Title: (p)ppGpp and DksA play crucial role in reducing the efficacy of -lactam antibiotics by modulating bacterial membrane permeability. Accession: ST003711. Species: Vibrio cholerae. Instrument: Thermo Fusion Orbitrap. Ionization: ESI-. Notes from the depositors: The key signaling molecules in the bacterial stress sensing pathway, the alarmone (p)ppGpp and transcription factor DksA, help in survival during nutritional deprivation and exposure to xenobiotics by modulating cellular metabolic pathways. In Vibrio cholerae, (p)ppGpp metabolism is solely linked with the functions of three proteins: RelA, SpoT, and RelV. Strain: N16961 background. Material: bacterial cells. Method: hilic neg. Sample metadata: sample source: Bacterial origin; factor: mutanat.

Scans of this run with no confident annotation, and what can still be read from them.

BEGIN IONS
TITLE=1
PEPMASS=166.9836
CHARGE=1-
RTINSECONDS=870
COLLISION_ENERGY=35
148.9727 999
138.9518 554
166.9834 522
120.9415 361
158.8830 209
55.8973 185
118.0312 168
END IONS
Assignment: Reads as inorganic or metal-containing ion. A better scan would help confirm this.

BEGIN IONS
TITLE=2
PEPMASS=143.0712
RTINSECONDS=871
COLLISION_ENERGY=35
59.0135 999 C2H3O2- loss of C5H8O
80.9164 48
END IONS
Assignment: Ion C7H11O3-, likely [M-H]- of C7H12O3; structure open. The spectrum may be mixed.

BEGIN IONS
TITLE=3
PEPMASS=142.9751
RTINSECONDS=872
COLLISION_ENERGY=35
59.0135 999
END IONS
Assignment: Best ion formula, uncertain: C2H4ClO5-. This ion alone may not settle the call. The spectrum may be mixed.

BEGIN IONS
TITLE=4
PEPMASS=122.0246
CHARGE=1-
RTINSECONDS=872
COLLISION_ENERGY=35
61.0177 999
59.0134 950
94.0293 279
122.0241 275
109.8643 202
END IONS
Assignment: The ion is C6H4NO2-. A better scan would help confirm this.

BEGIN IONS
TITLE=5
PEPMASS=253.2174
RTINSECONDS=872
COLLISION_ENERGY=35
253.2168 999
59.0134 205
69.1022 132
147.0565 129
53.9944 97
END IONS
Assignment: Best ion formula, uncertain: C16H29O2-.

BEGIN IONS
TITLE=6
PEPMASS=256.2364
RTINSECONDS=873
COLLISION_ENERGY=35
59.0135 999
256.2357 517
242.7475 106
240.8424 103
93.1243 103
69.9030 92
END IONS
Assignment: Ion C16H31O2-, likely [M-H]- of C16H32O2; structure open. What was isolated is the M+1 isotope of that ion.

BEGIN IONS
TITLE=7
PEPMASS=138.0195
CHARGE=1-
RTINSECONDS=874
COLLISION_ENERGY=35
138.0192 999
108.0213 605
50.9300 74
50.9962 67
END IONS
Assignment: Ion C6H4NO3-, likely [M-H]- of C6H5NO3; structure open.

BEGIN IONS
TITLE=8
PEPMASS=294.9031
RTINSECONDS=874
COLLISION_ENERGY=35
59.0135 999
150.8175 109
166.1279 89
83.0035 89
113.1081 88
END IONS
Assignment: Likely salt cluster ion: C4H6O8ClK2-. A better scan would help confirm this.

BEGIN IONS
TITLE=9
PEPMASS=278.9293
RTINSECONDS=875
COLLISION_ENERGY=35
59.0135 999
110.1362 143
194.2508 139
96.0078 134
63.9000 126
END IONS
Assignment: Likely salt cluster ion: C4H6O8ClNaK-. A better scan would help confirm this.

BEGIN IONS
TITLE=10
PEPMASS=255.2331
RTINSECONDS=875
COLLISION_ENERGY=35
59.0135 999 C2H3O2-
255.2325 657 C16H31O2- precursor
156.9900 54
END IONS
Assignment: Ion C16H31O2-, likely [M-H]- of C16H32O2; structure open. A better scan would help confirm this.
Chance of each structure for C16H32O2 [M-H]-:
Tetradecyl acetate, CCCCCCCCCCCCCCOC(C)=O 11%
none of these 89%

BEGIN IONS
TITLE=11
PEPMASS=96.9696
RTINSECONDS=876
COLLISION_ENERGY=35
60.9928 999 CHO3- loss of HCl
78.9586 696 CClO2- loss of H2O
80.0553 87
84.0263 74
71.0371 66
END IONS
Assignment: Ion CH2ClO3-, likely [M-H]- of CH3ClO3; structure open. A better scan would help confirm this.
Chance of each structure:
chloromethanetriol, OC(O)(O)Cl as [M-H]- 28%
Carbonic acid, O=C(O)O as [M+Cl]- 6%
none of these 66%

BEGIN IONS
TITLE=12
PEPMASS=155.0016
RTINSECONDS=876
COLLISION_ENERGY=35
59.0135 999 C2H3O2- loss of CH4O3S
END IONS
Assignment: Best ion formula, uncertain: C3H7O5S-. This spectrum alone may not be enough to confirm it.
Chance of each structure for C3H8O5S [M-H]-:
LLQ, O=S(=O)(O)CC(O)CO 39%
none of these 61%

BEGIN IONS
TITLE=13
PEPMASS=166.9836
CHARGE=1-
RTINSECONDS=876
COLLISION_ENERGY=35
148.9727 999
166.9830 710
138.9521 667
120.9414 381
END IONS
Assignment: Reads as inorganic or metal-containing ion. A better scan would help confirm this.

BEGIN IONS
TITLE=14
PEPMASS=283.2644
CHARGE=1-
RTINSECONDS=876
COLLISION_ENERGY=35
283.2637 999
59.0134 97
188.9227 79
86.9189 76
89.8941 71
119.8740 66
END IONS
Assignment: The ion is C18H35O2-.

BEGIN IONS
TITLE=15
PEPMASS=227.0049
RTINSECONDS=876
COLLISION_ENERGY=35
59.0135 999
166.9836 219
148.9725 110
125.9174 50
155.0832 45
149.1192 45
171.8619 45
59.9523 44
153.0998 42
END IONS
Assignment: Mass differences fit C2H4O2 to 166.9836.

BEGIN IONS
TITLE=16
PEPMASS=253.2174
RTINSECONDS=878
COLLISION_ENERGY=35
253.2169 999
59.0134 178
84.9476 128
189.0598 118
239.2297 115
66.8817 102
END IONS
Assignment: Best ion formula, uncertain: C16H29O2-.
